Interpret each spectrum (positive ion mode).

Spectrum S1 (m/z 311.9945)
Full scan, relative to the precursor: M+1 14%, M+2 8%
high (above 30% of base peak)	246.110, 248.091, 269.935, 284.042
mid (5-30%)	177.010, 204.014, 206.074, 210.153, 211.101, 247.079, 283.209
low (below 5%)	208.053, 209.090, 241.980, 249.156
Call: Reads as inorganic or metal-containing ion. A better scan would help confirm this. Estimated probability 0.78. Retention 141 s. Collision energy 35.

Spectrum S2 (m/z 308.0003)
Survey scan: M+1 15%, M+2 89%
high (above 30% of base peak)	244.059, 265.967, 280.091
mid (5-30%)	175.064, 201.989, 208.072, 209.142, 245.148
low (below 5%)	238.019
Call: Reads as inorganic or metal-containing ion. A better scan would help confirm this. Estimated probability 0.78. Retention 142 s. Collision energy 35.

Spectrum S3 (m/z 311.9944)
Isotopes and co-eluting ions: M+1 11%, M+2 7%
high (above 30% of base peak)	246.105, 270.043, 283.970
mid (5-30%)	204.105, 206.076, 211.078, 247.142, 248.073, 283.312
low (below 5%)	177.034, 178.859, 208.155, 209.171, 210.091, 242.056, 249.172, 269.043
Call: Reads as inorganic or metal-containing ion. A better scan would help confirm this. Estimated probability 0.78. Retention 143 s. Collision energy 35.

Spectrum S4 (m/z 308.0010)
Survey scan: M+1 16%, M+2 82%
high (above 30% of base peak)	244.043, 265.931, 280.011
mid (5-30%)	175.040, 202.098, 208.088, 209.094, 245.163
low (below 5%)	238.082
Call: Reads as inorganic or metal-containing ion. A better scan would help confirm this. Estimated probability 0.78. Retention 144 s. Collision energy 35.

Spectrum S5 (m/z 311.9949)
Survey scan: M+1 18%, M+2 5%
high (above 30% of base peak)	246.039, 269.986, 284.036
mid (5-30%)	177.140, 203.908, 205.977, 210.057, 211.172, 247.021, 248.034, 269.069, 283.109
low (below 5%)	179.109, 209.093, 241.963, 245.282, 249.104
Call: Reads as inorganic or metal-containing ion. A better scan would help confirm this. Estimated probability 0.78. Retention 144 s. Collision energy 35.

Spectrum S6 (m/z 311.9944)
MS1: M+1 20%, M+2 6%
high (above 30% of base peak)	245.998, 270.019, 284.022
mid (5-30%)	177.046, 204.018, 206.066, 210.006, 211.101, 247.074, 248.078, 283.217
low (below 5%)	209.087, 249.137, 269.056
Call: Reads as inorganic or metal-containing ion. A better scan would help confirm this. Estimated probability 0.78. Retention 146 s. Collision energy 35.

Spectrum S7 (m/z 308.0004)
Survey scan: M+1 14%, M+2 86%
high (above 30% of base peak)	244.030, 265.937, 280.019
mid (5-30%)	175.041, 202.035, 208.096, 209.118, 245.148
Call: Reads as inorganic or metal-containing ion. A better scan would help confirm this. Estimated probability 0.78. Retention 147 s. Collision energy 35.

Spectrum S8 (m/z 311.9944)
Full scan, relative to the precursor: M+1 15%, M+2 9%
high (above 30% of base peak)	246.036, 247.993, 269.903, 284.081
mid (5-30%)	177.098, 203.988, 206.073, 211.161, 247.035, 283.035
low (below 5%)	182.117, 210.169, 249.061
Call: Reads as inorganic or metal-containing ion. A better scan would help confirm this. Estimated probability 0.78. Retention 148 s. Collision energy 35.

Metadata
Organism listed for the study: Brassica oleracea var. capitata
Acquired on: LTQ-FT (Thermo Fisher Scientific)
Sample: cultivar: Kanroku; organism: Brassica oleracea var. capitata; tissue: leaf
Title: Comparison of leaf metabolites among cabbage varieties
